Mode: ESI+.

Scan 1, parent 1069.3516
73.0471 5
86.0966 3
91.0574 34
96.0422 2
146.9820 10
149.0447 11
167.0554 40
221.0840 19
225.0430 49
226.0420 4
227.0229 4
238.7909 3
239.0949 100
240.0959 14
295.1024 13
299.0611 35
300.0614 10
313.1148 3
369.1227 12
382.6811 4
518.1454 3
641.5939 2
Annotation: Reads as siloxane background ion. It comes off at 568 s.

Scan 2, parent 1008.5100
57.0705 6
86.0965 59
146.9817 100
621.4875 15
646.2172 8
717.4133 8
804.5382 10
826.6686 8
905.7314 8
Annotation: Small ions: 86.0965 C5H12N+, 57.0705 C4H9+. Commonly read as 86.0965 (leucine or isoleucine immonium), though other structures fit. It comes off at 492 s.

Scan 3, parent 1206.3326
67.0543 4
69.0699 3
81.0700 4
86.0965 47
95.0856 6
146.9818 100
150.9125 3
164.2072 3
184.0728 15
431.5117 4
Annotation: Small ions: 95.0856 C7H11+, 86.0965 C5H12N+. It comes off at 542 s.

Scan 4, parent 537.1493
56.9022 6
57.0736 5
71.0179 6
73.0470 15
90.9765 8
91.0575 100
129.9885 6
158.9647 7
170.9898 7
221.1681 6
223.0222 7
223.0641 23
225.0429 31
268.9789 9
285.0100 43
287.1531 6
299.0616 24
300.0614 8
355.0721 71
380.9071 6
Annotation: Reads as siloxane background ion. It comes off at 498 s.

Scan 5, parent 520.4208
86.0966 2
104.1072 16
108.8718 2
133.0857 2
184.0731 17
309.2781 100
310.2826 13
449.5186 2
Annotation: C28H58NO7+; most likely C28H54O7 as [M+NH4]+. No structure assigned. Much of the strong signal is not assigned to this ion. It comes off at 504 s.

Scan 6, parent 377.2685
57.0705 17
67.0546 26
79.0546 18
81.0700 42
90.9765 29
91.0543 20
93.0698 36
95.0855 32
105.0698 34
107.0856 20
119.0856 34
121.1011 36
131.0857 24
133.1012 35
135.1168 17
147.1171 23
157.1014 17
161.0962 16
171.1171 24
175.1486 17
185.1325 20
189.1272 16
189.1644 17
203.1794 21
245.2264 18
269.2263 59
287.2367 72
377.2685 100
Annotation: Tentatively the lipid FA 20:4 ester of lactic acid (C23H36O4, [M+H]+). It comes off at 484 s.
Peak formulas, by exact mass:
  377.2685: precursor
  287.2367: C20H31O+ (C3H6O3 lost)
  269.2263: C20H29+
  245.2264: C18H29+
  203.1794: C15H23+
  189.1644: C14H21+
  189.1272: C13H17O+
  185.1325: C14H17+
  175.1486: C13H19+
  171.1171: C13H15+
  161.0962: C11H13O+
  157.1014: C12H13+
  147.1171: C11H15+
  135.1168: C10H15+
  133.1012: C10H13+
  131.0857: C10H11+
  121.1011: C9H13+
  119.0856: C9H11+
  107.0856: C8H11+
  105.0698: C8H9+
  95.0855: C7H11+
  93.0698: C7H9+
  91.0543: C7H7+
  81.0700: C6H9+
  79.0546: C6H7+
  67.0546: C5H7+
  57.0705: C4H9+

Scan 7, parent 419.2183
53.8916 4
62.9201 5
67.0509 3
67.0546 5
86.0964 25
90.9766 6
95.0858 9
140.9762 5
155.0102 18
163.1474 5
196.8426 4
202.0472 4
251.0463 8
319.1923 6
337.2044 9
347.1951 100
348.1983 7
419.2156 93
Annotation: Small ions: 95.0858 C7H11+, 86.0964 C5H12N+. Commonly read as 86.0964 (leucine or isoleucine immonium), though other structures fit. It comes off at 464 s.
